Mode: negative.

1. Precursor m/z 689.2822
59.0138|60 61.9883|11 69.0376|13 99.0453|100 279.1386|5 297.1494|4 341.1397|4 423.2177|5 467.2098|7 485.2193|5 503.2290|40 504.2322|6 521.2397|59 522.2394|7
Tentative composition C35H45O14-. Estimated probability 0.86. CE 27.5.
Annotated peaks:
59.0138 = C2H3O2-
99.0453 = C5H7O2-
279.1386 = C19H19O2-
297.1494 = C19H21O3-
341.1397 = C20H21O5-
423.2177 = C26H31O5-
467.2098 = C27H31O7-
485.2193 = C27H33O8-
503.2290 = C27H35O9-
521.2397 = C27H37O10-

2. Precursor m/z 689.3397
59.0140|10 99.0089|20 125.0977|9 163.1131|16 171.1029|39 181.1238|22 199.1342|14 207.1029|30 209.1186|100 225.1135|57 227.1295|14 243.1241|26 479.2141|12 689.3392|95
Tentatively the lipid MGDG 24:4;O5 (C33H54O15, [M-H]-). Estimated probability 0.75. CE 27.5.
Annotated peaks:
59.0140 = C2H3O2-
99.0089 = C4H3O3-
125.0977 = C8H13O-
163.1131 = C11H15O-
171.1029 = C9H15O3-
181.1238 = C11H17O2-
199.1342 = C11H19O3-
207.1029 = C12H15O3-
209.1186 = C12H17O3-
225.1135 = C12H17O4-
227.1295 = C12H19O4-
243.1241 = C12H19O5-
479.2141 = C21H35O12-
689.3392 = precursor

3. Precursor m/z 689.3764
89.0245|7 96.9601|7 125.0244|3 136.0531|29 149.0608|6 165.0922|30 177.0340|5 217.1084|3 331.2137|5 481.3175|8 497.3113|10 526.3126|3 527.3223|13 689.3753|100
By mass alone: 125.0244 C6H5O3-, 89.0245 C3H5O3-. CE 27.5.

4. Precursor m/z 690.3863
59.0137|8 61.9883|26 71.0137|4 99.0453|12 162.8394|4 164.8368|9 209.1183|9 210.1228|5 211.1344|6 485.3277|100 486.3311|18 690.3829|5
By mass alone: 99.0453 C5H7O2-, 59.0137 C2H3O2-. CE 27.5.

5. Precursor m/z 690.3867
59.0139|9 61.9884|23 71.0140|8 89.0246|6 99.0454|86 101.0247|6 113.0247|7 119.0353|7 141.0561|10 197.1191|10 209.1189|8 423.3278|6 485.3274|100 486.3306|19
Candidate ion formulas, none certain: C37H56NO11-, score 0.78. If C37H56NO11-: main product ions: 485.3274 C30H45O5-, 423.3278 C29H43O2-, 209.1189 C12H17O3-, 197.1191 C11H17O3-, 141.0561 C7H9O3-, 119.0353 C4H7O4-, 113.0247 C5H5O3-, 101.0247 C4H5O3-, 99.0454 C5H7O2-, 89.0246 C3H5O3-, 71.0140 C3H3O2-, 59.0139 C2H3O2-. CE 27.5.

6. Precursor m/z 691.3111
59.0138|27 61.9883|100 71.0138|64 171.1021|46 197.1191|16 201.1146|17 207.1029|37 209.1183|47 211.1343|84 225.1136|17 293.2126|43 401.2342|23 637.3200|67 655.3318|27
By mass alone: 71.0138 C3H3O2-, 59.0138 C2H3O2-. CE 27.5.

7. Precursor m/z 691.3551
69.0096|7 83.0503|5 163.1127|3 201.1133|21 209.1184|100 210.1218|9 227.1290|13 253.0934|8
Tentative composition C33H55O15-. Estimated probability 0.51. CE 27.5.
Annotated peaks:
83.0503 = C5H7O-
201.1133 = C10H17O4-
209.1184 = C12H17O3-
227.1290 = C12H19O4-
253.0934 = C9H17O8-

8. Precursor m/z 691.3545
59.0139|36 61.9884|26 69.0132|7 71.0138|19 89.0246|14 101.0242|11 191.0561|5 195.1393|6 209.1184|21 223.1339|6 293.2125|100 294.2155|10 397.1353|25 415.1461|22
Tentative composition C33H55O15-. Estimated probability 0.80. CE 27.5.
Annotated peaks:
59.0139 = C2H3O2-
71.0138 = C3H3O2-
89.0246 = C3H5O3-
101.0242 = C4H5O3-
191.0561 = C7H11O6-
195.1393 = C12H19O2-
209.1184 = C12H17O3-
223.1339 = C13H19O3-
293.2125 = C18H29O3-
397.1353 = C15H25O12-
415.1461 = C15H27O13-

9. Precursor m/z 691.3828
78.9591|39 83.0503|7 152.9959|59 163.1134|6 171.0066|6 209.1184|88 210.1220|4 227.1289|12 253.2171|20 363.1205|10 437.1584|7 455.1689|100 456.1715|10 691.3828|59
Tentative composition C34H60O12P-. CE 27.5.
Annotated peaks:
78.9591 = O3P-
83.0503 = C5H7O-
152.9959 = C3H6O5P-
163.1134 = C11H15O-
171.0066 = C3H8O6P-
209.1184 = C12H17O3-
227.1289 = C12H19O4-
253.2171 = C16H29O2-
437.1584 = C18H30O10P-
455.1689 = C18H32O11P-
691.3828 = precursor

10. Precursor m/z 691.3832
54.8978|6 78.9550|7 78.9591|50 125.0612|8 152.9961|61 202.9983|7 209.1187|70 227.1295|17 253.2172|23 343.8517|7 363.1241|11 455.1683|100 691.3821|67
Tentative composition C34H60O12P-. CE 27.5.
Annotated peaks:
78.9591 = O3P-
125.0612 = C7H9O2-
152.9961 = C3H6O5P-
209.1187 = C12H17O3-
227.1295 = C12H19O4-
253.2172 = C16H29O2-
363.1241 = C22H19O5-
455.1683 = C18H32O11P-
691.3821 = precursor

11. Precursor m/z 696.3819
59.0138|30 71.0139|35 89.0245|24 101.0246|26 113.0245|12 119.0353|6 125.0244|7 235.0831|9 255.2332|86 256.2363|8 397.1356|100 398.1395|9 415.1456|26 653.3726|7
By mass alone: 125.0244 C6H5O3-, 119.0353 C4H7O4-, 113.0245 C5H5O3-, 101.0246 C4H5O3-, 89.0245 C3H5O3-, 71.0139 C3H3O2-, 59.0138 C2H3O2-. CE 27.5.

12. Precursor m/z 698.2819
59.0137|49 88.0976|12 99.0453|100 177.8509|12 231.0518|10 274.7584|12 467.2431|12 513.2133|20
Tentative composition C36H44NO13-. Estimated probability 0.83. CE 27.5.
Annotated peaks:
59.0137 = C2H3O2-
99.0453 = C5H7O2-
231.0518 = C9H11O7-
513.2133 = C28H33O9-

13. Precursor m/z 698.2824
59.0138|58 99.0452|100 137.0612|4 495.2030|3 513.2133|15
Tentative composition C36H44NO13-. Estimated probability 0.83. CE 27.5.
Annotated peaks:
59.0138 = C2H3O2-
99.0452 = C5H7O2-
137.0612 = C8H9O2-
513.2133 = C28H33O9-

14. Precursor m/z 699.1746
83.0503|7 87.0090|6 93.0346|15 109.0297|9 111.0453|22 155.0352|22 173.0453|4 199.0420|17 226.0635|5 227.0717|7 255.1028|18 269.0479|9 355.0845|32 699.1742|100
By mass alone: 155.0352 C7H7O4-, 111.0453 C6H7O2-, 109.0297 C6H5O2-, 93.0346 C6H5O-, 87.0090 C3H3O3-, 83.0503 C5H7O-. CE 27.5.

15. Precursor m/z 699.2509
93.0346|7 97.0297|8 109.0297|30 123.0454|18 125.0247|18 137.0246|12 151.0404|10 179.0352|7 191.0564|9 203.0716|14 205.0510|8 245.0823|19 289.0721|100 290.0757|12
By mass alone: 125.0247 C6H5O3-, 123.0454 C7H7O2-, 109.0297 C6H5O2-, 97.0297 C5H5O2-, 93.0346 C6H5O-. CE 27.5.

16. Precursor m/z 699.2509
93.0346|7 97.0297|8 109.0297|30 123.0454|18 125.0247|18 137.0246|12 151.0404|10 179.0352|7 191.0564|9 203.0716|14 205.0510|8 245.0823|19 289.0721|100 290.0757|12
By mass alone: 125.0247 C6H5O3-, 123.0454 C7H7O2-, 109.0297 C6H5O2-, 97.0297 C5H5O2-, 93.0346 C6H5O-. CE 27.5.

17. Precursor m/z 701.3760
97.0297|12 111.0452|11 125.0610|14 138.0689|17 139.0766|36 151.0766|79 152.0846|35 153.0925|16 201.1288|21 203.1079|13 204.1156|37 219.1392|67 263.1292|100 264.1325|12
Candidate ion formulas, none certain: C35H57O14-, score 0.78. If C35H57O14-: main product ions: 263.1292 C15H19O4-, 219.1392 C14H19O2-, 203.1079 C13H15O2-, 201.1288 C14H17O-, 153.0925 C9H13O2-, 151.0766 C9H11O2-, 139.0766 C8H11O2-, 125.0610 C7H9O2-, 111.0452 C6H7O2-, 97.0297 C5H5O2-. CE 27.5.

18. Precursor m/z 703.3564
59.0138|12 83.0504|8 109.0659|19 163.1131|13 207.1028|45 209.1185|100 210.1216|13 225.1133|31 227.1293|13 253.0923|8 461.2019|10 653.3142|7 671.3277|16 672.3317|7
Tentative composition C34H55O15-. Estimated probability 0.63. CE 27.5.
Annotated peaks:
59.0138 = C2H3O2-
83.0504 = C5H7O-
109.0659 = C7H9O-
163.1131 = C11H15O-
207.1028 = C12H15O3-
209.1185 = C12H17O3-
225.1133 = C12H17O4-
227.1293 = C12H19O4-
671.3277 = C33H51O14- (CH4O lost)

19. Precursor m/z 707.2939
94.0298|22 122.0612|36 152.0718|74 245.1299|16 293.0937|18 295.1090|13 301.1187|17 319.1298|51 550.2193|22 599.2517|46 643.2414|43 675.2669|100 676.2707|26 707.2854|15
Likely formula C36H44N4O11 ([M-H]-, ion C36H43N4O11-). Estimated probability 0.76. CE 27.5.
Annotated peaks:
94.0298 = C5H4NO-
122.0612 = C7H8NO-
152.0718 = C8H10NO2-
245.1299 = C14H17N2O2-
293.0937 = C17H13N2O3-
295.1090 = C17H15N2O3-
319.1298 = C16H19N2O5-
550.2193 = C29H32N3O8-
643.2414 = C34H35N4O9- (C2H8O2 lost)
675.2669 = C35H39N4O10- (CH4O lost)

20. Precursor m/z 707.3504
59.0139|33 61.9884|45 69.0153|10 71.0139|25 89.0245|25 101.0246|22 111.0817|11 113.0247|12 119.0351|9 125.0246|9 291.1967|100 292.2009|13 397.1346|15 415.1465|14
Tentative composition C33H55O16-. Estimated probability 0.59. CE 27.5.
Annotated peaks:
59.0139 = C2H3O2-
71.0139 = C3H3O2-
89.0245 = C3H5O3-
101.0246 = C4H5O3-
111.0817 = C7H11O-
113.0247 = C5H5O3-
119.0351 = C4H7O4-
125.0246 = C6H5O3-
291.1967 = C18H27O3-
397.1346 = C15H25O12-
415.1465 = C15H27O13-

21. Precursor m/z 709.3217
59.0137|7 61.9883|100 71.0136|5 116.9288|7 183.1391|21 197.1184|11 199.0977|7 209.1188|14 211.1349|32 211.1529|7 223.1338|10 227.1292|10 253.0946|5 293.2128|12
By mass alone: 71.0136 C3H3O2-, 59.0137 C2H3O2-. CE 27.5.

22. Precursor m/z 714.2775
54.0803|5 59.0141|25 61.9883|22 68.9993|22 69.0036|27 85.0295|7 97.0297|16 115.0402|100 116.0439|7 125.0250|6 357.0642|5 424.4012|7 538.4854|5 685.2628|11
By mass alone: 125.0250 C6H5O3-, 115.0402 C5H7O3-, 97.0297 C5H5O2-, 85.0295 C4H5O2-, 59.0141 C2H3O2-. CE 27.5.

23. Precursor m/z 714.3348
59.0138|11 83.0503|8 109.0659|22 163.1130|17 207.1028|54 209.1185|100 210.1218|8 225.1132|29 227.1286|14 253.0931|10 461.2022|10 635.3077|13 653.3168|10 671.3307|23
Neutral losses: HNCO to 671.3307. By mass alone: 163.1130 C11H15O-, 109.0659 C7H9O-, 83.0503 C5H7O-, 59.0138 C2H3O2-. CE 27.5.

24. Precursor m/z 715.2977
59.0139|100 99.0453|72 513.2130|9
Tentative composition C37H47O14-. Estimated probability 0.87. CE 27.5.
Ranked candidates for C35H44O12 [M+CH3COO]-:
CC=C(C)C(=O)OC1CC2C(C)(C)OC3CC(=O)OC32CC2(O)CC(OC(C)=O)C34OC(C5C=C(C)C(=O)O5)C(C)C3CC3OC34C12: 0.10
something else: 0.90
Annotated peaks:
59.0139 = C2H3O2-
99.0453 = C5H7O2-
513.2130 = C28H33O9-

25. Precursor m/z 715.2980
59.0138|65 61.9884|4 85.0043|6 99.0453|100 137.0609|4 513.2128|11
Tentative composition C37H47O14-. Estimated probability 0.87. CE 27.5.
Ranked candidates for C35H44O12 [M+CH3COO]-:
CC=C(C)C(=O)OC1CC2C(C)(C)OC3CC(=O)OC32CC2(O)CC(OC(C)=O)C34OC(C5C=C(C)C(=O)O5)C(C)C3CC3OC34C12: 0.10
something else: 0.90
Annotated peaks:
59.0138 = C2H3O2-
99.0453 = C5H7O2-
513.2128 = C28H33O9-

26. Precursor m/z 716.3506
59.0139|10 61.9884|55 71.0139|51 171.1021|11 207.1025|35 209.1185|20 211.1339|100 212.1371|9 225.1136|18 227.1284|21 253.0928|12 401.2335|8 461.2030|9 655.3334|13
By mass alone: 71.0139 C3H3O2-, 59.0139 C2H3O2-. CE 27.5.

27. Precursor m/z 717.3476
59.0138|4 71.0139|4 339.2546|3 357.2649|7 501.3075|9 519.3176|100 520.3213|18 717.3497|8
Candidate ion formulas, none certain: C38H53O13-, score 0.34. CE 27.5.

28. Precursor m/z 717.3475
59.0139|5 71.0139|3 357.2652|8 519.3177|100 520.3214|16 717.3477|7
Unassigned. CE 27.5.

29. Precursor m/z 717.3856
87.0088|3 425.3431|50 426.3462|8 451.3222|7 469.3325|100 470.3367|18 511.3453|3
Likely formula C39H58O12 ([M-H]-, ion C39H57O12-). Estimated probability 0.72. CE 27.5.
Annotated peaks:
425.3431 = C29H45O2-
451.3222 = C30H43O3-
469.3325 = C30H45O4-

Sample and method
Source given for the study: Schisandra chinensis
Mass spectrometer: Q Exactive
Title: Reference metabolome of Schisandra chinensis, several tissues, redundant spectra removed
